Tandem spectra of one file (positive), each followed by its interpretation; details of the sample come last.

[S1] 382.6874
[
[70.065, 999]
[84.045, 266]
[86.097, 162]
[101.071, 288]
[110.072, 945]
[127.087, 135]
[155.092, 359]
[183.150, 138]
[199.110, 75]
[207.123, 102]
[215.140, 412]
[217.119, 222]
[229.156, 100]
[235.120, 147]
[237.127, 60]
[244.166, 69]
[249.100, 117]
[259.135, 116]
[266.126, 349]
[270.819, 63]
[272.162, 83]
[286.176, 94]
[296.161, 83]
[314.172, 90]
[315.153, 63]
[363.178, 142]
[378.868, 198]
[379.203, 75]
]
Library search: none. Formula: undetermined. By mass alone: 101.071 C4H9N2O+, 86.097 C5H12N+, 84.045 C4H6NO+, 70.065 C4H8N+. Commonly read as 86.097 (leucine or isoleucine immonium), 84.045 (glutamate or glutamine fragment), 70.065 (proline immonium), though other structures fit. RT 2.2 min.

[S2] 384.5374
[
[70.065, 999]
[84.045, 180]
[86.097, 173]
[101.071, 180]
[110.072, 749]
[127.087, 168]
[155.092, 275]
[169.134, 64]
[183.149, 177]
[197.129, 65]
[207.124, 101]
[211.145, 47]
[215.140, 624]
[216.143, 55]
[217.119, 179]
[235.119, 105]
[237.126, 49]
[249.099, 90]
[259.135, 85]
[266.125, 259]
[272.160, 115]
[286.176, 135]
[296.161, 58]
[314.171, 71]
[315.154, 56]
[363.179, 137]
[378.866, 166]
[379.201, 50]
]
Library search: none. Formula: undetermined. By mass alone: 101.071 C4H9N2O+, 86.097 C5H12N+, 84.045 C4H6NO+, 70.065 C4H8N+. Commonly read as 86.097 (leucine or isoleucine immonium), 84.045 (glutamate or glutamine fragment), 70.065 (proline immonium), though other structures fit. RT 2.2 min.

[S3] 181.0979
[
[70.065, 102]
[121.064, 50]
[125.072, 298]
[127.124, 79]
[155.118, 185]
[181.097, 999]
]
Best ion formula, uncertain: C9H13N2O2+. May be an in-source fragment. Confidence 0.77. RT 2.2 min.
Peaks:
  70.065 = C4H8N+ loss of C5H5NO2
  121.064 = C8H9O+ loss of CH4N2O
  125.072 = C6H9N2O+ loss of C3H4O
  181.097 = precursor

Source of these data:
Organism: Burkholderia
Mass spectrometer: impact
Time: 48 h
Medium: LB
Strain: Burkholderia cenocepacia J2315
Extract: solid-phase extraction
Project: Burkholderia trimethoprim LB
